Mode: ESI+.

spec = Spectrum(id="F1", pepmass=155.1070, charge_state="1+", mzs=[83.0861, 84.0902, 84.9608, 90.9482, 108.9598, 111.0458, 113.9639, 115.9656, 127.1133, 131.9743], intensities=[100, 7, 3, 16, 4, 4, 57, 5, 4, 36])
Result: Composition C9H15O2+; not identified further. tR 319 s.

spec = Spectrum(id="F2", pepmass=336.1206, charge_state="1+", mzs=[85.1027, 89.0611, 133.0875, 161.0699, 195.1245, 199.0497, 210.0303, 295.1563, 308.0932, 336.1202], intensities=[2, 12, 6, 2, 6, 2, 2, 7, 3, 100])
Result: Tentatively Coumarin 314, CCOC(=O)c1cc2cc3c4c(c2oc1=O)CCCN4CCC3 (C18H19NO4, [M+Na]+). tR 362 s.
Structure candidates for C18H19NO4 [M+Na]+, most likely first: Coumarin 314, CCOC(=O)c1cc2cc3c4c(c2oc1=O)CCCN4CCC3, p=0.64; other, p=0.36
Annotated peaks: 336.1202 C18H19NNaO4+ (precursor); 308.0932 C16H15NNaO4+ (C2H4 lost); 85.1027 C6H13+

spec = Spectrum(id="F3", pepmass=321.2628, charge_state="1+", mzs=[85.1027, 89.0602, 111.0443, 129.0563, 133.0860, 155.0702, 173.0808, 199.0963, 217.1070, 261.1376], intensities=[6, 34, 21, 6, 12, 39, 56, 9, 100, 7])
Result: Composition C17H37O5+; not identified further. tR 343 s.

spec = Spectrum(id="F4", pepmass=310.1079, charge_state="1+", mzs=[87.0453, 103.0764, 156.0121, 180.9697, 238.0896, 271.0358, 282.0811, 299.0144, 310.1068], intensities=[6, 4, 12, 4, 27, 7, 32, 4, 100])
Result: Tentative composition C18H16NO4+. tR 135 s.

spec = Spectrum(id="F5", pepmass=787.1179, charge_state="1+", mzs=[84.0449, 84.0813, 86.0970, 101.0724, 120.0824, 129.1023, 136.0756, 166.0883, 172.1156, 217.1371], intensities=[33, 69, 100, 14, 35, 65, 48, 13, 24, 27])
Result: Small ions: 120.0824 C8H10N+, 101.0724 C4H9N2O+, 86.0970 C5H12N+, 84.0813 C5H10N+, 84.0449 C4H6NO+. Often a marker: 120.0824 (phenylalanine immonium), 86.0970 (leucine or isoleucine immonium), 84.0813 (lysine or pipecolate immonium); isomers are possible. No formula scored well. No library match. tR 219 s.

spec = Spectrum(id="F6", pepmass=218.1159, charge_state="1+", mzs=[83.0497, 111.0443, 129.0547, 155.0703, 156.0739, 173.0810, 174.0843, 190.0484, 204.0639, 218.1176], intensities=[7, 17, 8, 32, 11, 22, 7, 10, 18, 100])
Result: No formula scored well. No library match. tR 314 s.

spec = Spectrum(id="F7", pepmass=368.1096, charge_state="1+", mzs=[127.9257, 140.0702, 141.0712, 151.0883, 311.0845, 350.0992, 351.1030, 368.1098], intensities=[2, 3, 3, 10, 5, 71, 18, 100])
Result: Losses from the precursor: H2O to 350.0992. Candidate ion formulas, none certain: C13H19N3NaO8+ (score 0.09, explains 93%); C19H18N3O3S+ (score 0.08, explains 93%). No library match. tR 202 s.

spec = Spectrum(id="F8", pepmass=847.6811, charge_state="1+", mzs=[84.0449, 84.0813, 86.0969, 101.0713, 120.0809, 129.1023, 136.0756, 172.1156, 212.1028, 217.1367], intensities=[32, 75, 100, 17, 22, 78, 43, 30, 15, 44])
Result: Small ions: 101.0713 C4H9N2O+, 86.0969 C5H12N+, 84.0813 C5H10N+, 84.0449 C4H6NO+. Often a marker: 86.0969 (leucine or isoleucine immonium), 84.0813 (lysine or pipecolate immonium), 84.0449 (glutamate or glutamine fragment); isomers are possible. No formula scored well. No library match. tR 199 s.

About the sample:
Instrument: Q Exactive
Preparation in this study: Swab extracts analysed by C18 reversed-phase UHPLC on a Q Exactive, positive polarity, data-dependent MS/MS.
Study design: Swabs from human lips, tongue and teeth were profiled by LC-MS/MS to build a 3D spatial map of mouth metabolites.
Run details: method: C18 RP-UHPLC, Q Exactive, positive mode; run type: standard
Data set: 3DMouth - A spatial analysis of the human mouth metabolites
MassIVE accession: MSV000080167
